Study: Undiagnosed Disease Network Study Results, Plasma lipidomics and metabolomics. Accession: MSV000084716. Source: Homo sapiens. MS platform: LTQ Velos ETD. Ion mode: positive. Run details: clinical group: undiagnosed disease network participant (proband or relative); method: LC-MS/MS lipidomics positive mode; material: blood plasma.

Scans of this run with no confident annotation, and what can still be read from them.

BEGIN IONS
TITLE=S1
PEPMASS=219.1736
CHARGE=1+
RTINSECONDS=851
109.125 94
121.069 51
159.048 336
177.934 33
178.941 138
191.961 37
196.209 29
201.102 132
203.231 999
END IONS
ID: Ion formula probably C15H23O+. This scan alone may not settle the call. Much of the strong signal is not assigned to this ion.

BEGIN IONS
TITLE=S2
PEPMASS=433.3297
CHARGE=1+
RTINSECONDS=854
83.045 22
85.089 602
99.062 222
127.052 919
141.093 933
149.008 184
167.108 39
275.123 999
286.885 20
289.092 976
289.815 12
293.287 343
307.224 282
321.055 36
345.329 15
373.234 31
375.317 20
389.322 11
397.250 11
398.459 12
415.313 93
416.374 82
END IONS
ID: Ion formula probably C27H45O4+. This scan alone may not settle the call. Much of the strong signal is not assigned to this ion.

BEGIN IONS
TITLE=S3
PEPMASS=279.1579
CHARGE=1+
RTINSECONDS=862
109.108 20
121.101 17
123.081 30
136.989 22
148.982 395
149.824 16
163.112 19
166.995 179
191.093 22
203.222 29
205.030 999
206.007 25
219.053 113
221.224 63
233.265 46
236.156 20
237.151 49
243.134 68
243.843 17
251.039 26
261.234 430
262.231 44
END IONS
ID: Ion formula C16H23O4+; adduct and structure open. This scan alone may not settle the call. Much of the strong signal is not assigned to this ion.

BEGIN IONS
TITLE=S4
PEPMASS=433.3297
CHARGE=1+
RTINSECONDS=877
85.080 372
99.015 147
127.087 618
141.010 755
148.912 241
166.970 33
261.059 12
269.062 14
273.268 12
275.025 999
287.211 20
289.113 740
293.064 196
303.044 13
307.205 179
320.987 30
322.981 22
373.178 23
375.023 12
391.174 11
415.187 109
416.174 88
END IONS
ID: Ion formula probably C27H45O4+. This scan alone may not settle the call. Much of the strong signal is not assigned to this ion.

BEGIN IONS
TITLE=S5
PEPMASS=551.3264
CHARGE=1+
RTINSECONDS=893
327.078 31
383.140 290 C22H24O4P+ loss of C12H24
439.202 999 C26H32O4P+ loss of C8H16
495.265 174 C30H40O4P+ loss of C4H8
END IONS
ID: Tentatively bis(2,4-ditert-butylphenyl) phenyl phosphate, CC(C)(C)c1ccc(OP(=O)(Oc2ccccc2)Oc2ccc(C(C)(C)C)cc2C(C)(C)C)c(C(C)(C)C)c1 (C34H47O4P, [M+H]+).
Candidates for C34H47O4P [M+H]+, with the chance of each: bis(2,4-ditert-butylphenyl) phenyl phosphate, CC(C)(C)c1ccc(OP(=O)(Oc2ccccc2)Oc2ccc(C(C)(C)C)cc2C(C)(C)C)c(C(C)(C)C)c1: 0.55; not listed: 0.45

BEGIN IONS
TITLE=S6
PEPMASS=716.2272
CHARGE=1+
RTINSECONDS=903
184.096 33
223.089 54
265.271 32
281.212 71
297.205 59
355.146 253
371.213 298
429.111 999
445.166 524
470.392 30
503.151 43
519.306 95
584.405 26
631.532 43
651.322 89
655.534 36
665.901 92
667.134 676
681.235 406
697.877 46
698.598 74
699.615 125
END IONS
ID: Reads as siloxane background ion. This scan alone may not settle the call.

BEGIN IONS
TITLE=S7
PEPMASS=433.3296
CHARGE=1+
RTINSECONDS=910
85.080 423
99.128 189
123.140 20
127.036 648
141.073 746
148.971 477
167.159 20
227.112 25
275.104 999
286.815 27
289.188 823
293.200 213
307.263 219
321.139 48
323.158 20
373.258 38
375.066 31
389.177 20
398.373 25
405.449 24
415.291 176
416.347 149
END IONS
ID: Ion formula probably C27H45O4+. This scan alone may not settle the call. Much of the strong signal is not assigned to this ion.

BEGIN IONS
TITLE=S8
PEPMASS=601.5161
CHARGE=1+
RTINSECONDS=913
93.070 133 C7H9+
95.085 409 C7H11+
97.101 127 C7H13+
107.085 122 C8H11+
109.101 282 C8H13+
111.117 74 C8H15+
119.085 56 C9H11+
121.101 216 C9H13+
123.117 181 C9H15+
133.101 71 C10H13+
135.117 185 C10H15+
137.132 83 C10H17+
147.117 48 C11H15+
149.132 107 C11H17+
151.148 48 C11H19+
161.132 65 C12H17+
163.148 106 C12H19+
175.148 49 C13H19+
247.242 68 C18H31+
263.237 127 C18H31O+
265.252 155 C18H33O+
601.518 999 C39H69O4+ precursor
END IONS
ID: Likely formula C39H70O5 ([M+H-H2O]+, ion C39H69O4+).

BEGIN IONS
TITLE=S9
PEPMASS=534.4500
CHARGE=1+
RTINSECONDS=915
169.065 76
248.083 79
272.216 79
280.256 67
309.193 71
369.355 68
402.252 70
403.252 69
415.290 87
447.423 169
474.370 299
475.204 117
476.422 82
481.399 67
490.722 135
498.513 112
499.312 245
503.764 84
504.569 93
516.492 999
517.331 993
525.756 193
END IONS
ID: Ion formula probably C33H60NO4+. This scan alone may not settle the call. Much of the strong signal is not assigned to this ion.

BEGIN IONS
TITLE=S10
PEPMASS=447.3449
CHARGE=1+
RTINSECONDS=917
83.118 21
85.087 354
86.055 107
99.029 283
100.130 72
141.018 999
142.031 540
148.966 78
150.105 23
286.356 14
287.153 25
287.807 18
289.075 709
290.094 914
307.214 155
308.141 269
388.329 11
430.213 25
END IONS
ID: Ion formula probably C28H47O4+. Much of the strong signal is not assigned to this ion.

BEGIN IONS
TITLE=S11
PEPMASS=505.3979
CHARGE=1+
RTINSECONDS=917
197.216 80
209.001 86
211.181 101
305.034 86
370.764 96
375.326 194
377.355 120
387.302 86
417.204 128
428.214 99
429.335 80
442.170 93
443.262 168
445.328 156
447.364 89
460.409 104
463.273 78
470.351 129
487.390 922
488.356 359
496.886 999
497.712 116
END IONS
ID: Ion formula probably C30H53N2O4+.

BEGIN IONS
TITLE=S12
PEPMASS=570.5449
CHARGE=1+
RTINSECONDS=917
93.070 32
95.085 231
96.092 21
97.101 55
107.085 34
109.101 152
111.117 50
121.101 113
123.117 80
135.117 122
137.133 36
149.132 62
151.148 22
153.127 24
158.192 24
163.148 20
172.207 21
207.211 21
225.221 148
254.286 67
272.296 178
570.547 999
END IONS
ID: Low-mass fragments fit 163.148 C12H19+, 153.127 C10H17O+, 151.148 C11H19+, 149.132 C11H17+, 137.133 C10H17+, 135.117 C10H15+, 123.117 C9H15+, 121.101 C9H13+, 111.117 C8H15+, 109.101 C8H13+, 107.085 C8H11+, 97.101 C7H13+, 95.085 C7H11+, 93.070 C7H9+.

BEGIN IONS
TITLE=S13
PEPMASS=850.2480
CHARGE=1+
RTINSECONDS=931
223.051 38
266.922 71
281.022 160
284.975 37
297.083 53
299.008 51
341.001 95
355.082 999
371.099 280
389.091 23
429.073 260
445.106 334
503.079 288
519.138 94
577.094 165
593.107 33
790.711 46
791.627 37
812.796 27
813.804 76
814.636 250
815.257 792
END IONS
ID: Reads as siloxane background ion. This scan alone may not settle the call.

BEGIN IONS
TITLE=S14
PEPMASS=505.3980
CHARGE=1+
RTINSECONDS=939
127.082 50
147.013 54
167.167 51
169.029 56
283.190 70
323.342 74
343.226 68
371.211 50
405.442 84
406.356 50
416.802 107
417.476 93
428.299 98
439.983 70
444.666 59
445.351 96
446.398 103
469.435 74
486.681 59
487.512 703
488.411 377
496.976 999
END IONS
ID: Ion formula probably C30H53N2O4+. This scan alone may not settle the call. Much of the strong signal is not assigned to this ion.

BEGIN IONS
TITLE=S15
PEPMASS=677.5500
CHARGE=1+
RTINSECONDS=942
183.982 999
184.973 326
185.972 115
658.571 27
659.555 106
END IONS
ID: Reads as inorganic or metal-containing ion.

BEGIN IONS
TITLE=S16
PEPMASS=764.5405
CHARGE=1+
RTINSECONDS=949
176.908 23
194.905 961
195.777 11
448.344 21
475.327 12
493.310 21
522.304 54
540.432 12
570.537 769
591.512 16
592.543 999 C34H75NO4P+ loss of C6H4O6
610.612 91
690.508 12
746.708 12
END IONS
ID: Ion formula probably C40H79NO10P+. This scan alone may not settle the call.

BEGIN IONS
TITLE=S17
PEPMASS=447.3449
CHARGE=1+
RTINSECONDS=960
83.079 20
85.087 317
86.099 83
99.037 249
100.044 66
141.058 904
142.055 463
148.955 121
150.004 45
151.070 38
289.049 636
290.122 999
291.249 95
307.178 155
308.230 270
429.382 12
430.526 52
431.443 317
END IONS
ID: Ion formula probably C28H47O4+. This scan alone may not settle the call. Much of the strong signal is not assigned to this ion.

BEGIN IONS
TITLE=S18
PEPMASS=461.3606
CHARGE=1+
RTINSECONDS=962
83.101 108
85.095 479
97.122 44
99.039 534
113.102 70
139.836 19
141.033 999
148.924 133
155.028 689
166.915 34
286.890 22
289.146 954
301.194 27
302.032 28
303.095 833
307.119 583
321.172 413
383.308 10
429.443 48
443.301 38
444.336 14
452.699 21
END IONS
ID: Ion formula probably C29H49O4+. This scan alone may not settle the call. Much of the strong signal is not assigned to this ion.

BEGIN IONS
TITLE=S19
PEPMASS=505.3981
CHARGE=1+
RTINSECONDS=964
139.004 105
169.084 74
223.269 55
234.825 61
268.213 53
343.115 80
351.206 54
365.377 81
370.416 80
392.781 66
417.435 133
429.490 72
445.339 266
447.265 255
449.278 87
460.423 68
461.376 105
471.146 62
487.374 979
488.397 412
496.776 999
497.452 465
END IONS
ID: Ion formula probably C30H53N2O4+. This scan alone may not settle the call. Much of the strong signal is not assigned to this ion.

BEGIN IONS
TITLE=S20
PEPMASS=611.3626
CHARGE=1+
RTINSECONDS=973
443.177 128 C28H28O3P+ loss of C12H24
499.239 999 C32H36O3P+ loss of C8H16
555.302 252 C36H44O3P+ loss of C4H8
611.364 20 C40H52O3P+ precursor
END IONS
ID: Ion formula probably C40H52O3P+.
Candidates for C40H51O3P [M+H]+, with the chance of each: CC(C)(C)c1ccc(OP(Oc2ccc(-c3ccccc3)cc2)Oc2ccc(C(C)(C)C)cc2C(C)(C)C)c(C(C)(C)C)c1 (in silico): 0.10; not listed: 0.90

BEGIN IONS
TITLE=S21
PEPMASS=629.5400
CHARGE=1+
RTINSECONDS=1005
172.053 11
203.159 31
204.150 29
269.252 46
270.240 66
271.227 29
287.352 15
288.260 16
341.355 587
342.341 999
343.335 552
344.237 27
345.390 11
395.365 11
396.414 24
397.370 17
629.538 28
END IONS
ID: Ion formula probably C41H71O4+. The selected precursor is its M+2 isotope peak.

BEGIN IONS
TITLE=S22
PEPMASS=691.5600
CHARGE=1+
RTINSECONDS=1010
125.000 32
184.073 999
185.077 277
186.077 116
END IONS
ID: Reads as inorganic or metal-containing ion. This scan alone may not settle the call.
